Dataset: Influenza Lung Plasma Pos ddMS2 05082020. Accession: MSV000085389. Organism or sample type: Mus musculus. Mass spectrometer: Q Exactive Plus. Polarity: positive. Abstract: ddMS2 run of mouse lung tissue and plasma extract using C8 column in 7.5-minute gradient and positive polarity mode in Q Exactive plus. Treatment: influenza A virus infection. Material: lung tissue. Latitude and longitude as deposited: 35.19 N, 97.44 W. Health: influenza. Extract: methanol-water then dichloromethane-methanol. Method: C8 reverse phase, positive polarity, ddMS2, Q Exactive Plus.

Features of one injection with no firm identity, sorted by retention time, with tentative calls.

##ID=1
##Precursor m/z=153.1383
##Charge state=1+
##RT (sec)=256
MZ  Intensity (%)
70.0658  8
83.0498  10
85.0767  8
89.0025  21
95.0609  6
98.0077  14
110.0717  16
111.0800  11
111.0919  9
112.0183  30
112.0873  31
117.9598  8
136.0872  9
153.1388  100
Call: The ion is C9H17N2+. This ion alone may not settle the call. Some main peaks are unassigned, so the spectrum may be mixed.

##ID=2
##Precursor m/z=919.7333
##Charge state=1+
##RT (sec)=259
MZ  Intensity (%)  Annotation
67.0550  10  C5H7+
69.0705  6  C5H9+
81.0707  10  C6H9+
83.0866  5  C6H11+
93.0706  7  C7H9+
95.0864  8  C7H11+
109.1017  3  C8H13+
110.9331  3
110.9529  3
317.2090  10  C18H30NaO3+
596.4606  4
778.9010  3
790.3852  4
919.7365  100  C57H100NaO7+ precursor
Call: Best ion formula, uncertain: C57H100NaO7+.

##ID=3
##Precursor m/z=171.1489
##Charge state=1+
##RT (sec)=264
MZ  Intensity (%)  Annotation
55.0551  14  C4H7+ (loss of C5H12N2O)
72.0451  78  C3H6NO+ (loss of C6H13N)
83.0861  21  C6H11+ (loss of C3H8N2O)
84.0449  3
89.0715  76  C3H9N2O+ (loss of C6H10)
92.0499  3  C6H6N+ (loss of C3H13NO)
93.0533  3
93.0580  4
94.0613  7
130.0506  2
130.1592  3
171.1494  100  C9H19N2O+ precursor
Call: Ion C9H19N2O+, likely [M+H]+ of C9H18N2O; structure open. Confidence 0.89.
Structure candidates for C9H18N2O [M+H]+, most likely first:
- 3-Cyclohexyl-1,1-dimethylurea, CN(C)C(=O)NC1CCCCC1: 0.27
- not listed: 0.73

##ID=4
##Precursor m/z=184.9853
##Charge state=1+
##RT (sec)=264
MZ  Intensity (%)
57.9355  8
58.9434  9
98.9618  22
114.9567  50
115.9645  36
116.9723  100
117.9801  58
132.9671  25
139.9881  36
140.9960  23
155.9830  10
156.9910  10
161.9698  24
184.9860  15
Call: Reads as inorganic or metal-containing ion. Confidence 0.80.

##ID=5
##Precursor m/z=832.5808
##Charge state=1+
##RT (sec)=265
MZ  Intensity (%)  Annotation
67.0548  20  C5H7+
71.0737  18
71.0862  11  C5H11+
81.0707  12  C6H9+
86.0970  99  C5H12N+
91.0548  20  C7H7+
93.0704  10  C7H9+
95.0860  14  C7H11+
105.0705  15  C8H9+
125.0002  21
146.9820  53  C2H5NaO4P+
184.0735  100
649.5162  65
773.5063  44
Call: Best ion formula, uncertain: C46H84NNaO8P+. Class: Glycerophospholipids. Confidence 0.57.

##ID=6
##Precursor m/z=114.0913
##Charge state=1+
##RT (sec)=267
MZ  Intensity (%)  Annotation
55.0380  1
58.0659  1  C3H8N+ (loss of C3H4O)
68.0503  3  C4H6N+ (loss of C2H6O)
69.0706  6  C5H9+ (loss of CH3NO)
70.0658  2  C4H8N+ (loss of C2H4O)
72.0815  3  C4H10N+ (loss of C2H2O)
79.0548  8  C6H7+ (loss of H2O + NH3)
83.0609  4
84.0581  2
84.0643  11
96.0813  6  C6H10N+ (loss of H2O)
97.0654  3  C6H9O+ (loss of NH3)
97.0765  2
114.0917  100  C6H12NO+ precursor
Call: The ion is C6H12NO+. Confidence 1.00.

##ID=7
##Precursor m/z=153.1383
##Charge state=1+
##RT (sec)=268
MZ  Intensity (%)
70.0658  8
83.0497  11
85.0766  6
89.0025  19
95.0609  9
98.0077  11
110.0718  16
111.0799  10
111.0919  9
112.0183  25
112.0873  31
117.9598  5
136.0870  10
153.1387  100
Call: The ion is C9H17N2+. This ion alone may not settle the call.

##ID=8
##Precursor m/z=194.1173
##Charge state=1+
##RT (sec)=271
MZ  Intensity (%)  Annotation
58.0659  23  C3H8N+ (loss of C8H8O2)
83.0609  4
95.0608  4
107.0496  16  C7H7O+ (loss of C4H9NO)
110.0714  6
111.0919  6
112.0871  7
135.0443  83  C8H7O2+ (loss of C3H9N)
136.0874  15
149.0599  5  C9H9O2+ (loss of C2H7N)
151.0977  5
153.1143  4
177.1135  8
194.1178  100  C11H16NO2+ precursor
Call: Ion C11H16NO2+, likely [M+H]+ of C11H15NO2; structure open. This scan alone may not settle the call. Confidence 0.88.
